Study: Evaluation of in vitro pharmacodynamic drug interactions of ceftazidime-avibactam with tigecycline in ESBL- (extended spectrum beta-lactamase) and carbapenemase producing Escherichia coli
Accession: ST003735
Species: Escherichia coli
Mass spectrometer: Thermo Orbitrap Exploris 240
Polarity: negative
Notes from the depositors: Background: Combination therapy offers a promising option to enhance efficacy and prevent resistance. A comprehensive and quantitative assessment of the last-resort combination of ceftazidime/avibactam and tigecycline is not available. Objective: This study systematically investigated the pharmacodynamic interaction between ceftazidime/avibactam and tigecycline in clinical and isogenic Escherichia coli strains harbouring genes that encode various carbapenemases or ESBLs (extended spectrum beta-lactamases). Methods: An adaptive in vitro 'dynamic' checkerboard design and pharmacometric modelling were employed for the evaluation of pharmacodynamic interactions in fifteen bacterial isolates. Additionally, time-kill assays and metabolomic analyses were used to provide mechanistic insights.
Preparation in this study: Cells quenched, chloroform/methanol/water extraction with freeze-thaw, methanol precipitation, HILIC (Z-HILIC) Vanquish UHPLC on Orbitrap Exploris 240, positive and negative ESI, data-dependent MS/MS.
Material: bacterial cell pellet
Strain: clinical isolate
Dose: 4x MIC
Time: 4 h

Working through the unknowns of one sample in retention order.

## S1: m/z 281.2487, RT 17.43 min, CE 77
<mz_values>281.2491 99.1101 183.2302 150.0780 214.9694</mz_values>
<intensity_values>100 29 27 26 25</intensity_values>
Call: Composition C18H33O2-; not identified further. Some main peaks are unassigned, so the spectrum may be mixed.

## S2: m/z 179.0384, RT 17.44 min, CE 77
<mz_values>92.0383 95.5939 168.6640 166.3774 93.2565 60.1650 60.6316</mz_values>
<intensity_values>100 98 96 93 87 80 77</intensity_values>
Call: Ion formula probably C6H11O4S-. A better scan would help confirm this. Some main peaks are unassigned, so the spectrum may be mixed.

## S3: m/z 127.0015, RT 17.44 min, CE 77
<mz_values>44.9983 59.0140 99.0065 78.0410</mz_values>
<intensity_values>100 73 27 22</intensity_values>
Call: Losses from the precursor: CO to 99.0065. Likely salt cluster ion: C3H4O4Na-.

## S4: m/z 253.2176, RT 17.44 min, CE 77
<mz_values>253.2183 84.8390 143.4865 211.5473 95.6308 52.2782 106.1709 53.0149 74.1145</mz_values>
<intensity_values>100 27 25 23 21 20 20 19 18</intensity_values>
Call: Composition C16H29O2-; not identified further. A better scan would help confirm this. Some main peaks are unassigned, so the spectrum may be mixed. The spectrum may be mixed.

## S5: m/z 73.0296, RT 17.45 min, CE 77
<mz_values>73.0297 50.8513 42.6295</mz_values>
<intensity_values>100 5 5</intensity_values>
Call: Ion formula probably C3H5O2-. A better scan would help confirm this.

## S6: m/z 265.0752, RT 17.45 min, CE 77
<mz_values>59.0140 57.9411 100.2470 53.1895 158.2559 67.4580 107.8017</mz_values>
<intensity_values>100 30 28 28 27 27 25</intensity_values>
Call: Ion formula probably C10H17O6S-. A better scan would help confirm this. Some main peaks are unassigned, so the spectrum may be mixed.

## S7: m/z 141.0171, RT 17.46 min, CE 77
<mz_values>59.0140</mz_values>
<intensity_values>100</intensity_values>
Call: Ion formula probably C4H6NaO4-. Another ion of the same compound would help confirm this.

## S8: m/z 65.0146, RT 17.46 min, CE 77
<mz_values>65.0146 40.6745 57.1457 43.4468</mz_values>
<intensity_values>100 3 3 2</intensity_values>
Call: Ion formula probably C3HN2-. A better scan would help confirm this.

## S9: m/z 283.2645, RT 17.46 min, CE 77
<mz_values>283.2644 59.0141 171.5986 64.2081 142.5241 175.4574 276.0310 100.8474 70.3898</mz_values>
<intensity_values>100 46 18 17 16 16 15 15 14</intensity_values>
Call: Composition C18H35O2-; not identified further. A better scan would help confirm this.

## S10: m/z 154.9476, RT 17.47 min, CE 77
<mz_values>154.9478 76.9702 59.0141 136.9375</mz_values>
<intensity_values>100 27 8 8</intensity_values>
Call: Composition C2H3O4S2-; not identified further. A better scan would help confirm this. The spectrum may be mixed.

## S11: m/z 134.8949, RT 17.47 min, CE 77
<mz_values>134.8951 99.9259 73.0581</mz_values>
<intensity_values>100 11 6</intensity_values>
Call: Likely inorganic or metal-containing ion. A better scan would help confirm this. The spectrum may be mixed.

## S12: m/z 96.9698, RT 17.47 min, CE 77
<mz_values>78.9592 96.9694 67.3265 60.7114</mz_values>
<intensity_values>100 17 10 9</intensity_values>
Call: Losses from the precursor: H2O to 78.9592. Ion formula probably CH2ClO3-. A better scan would help confirm this.
Structure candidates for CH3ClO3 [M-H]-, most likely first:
chloromethanetriol, OC(O)(O)Cl: 23%
something else: 77%

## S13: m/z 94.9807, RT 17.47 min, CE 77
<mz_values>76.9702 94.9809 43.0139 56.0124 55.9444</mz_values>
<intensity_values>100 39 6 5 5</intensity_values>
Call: Losses from the precursor: H2O to 76.9702. Composition CH3O3S-; not identified further. A better scan would help confirm this.
Structure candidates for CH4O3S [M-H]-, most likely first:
Methanesulfonic acid, CS(=O)(=O)O: 22%
C=S(=O)(O)O: 5%
hydroxymethanesulfinic acid, O=S(O)CO: 3%
something else: 70%

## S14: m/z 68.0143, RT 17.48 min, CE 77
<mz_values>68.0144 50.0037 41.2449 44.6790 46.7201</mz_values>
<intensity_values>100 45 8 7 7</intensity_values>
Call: Losses from the precursor: H2O to 50.0037. Ion C3H2NO-, likely [M-H]- of C3H3NO; structure open. A better scan would help confirm this.
Structure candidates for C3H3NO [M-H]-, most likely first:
Propiolamide, C#CC(N)=O: 4%
2-aminocycloprop-2-en-1-one, Nc1cc1=O: 3%
3-oxopropanenitrile, N#CCC=O: 3%
something else: 90%

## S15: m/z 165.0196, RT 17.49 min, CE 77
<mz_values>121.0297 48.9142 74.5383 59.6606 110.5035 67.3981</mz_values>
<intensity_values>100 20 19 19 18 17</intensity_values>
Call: Losses from the precursor: CO2 to 121.0297. Ion C8H5O4-, likely [M-H]- of C8H6O4; structure open. A better scan would help confirm this.

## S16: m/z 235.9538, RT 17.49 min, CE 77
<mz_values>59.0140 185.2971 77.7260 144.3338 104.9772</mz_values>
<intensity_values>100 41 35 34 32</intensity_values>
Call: Likely inorganic or metal-containing ion. A better scan would help confirm this.
